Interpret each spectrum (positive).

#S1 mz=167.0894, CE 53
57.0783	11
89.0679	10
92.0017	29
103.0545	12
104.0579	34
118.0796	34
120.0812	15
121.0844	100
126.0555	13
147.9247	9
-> Best ion formula, uncertain: C9H12NO2+. What was isolated is the M+1 isotope of that ion. Retention time: 971 s.

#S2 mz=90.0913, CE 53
57.0577	3
70.0653	11
72.0809	100	C4H10N+ (loss of H2O)
90.0915	54	C4H12NO+ (precursor)
-> [M+H]+ of C4H11NO, probably Dimethylethanolamine, CN(C)CCO. Class: Organonitrogen compounds. The spectrum may be mixed. Retention time: 973 s.
Structure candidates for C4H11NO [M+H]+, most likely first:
- Dimethylethanolamine, CN(C)CCO 77%
- something else 23%

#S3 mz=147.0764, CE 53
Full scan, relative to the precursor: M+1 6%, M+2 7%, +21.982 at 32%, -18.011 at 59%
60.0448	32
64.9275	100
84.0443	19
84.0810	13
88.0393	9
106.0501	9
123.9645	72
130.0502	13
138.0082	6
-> The ion is C5H11N2O3+. Some main peaks are unassigned, so the spectrum may be mixed. Retention time: 974 s.

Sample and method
Species: Mus musculus
Acquired on: Thermo Q Exactive Orbitrap
Study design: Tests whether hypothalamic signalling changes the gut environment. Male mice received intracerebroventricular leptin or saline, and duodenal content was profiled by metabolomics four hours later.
Treatment: intracerebroventricular leptin
Material: duodenum intestinal content
Dose: 3 µg per mouse
Time: 4 h after injection
Run details: sample source: Intestinal content
Study: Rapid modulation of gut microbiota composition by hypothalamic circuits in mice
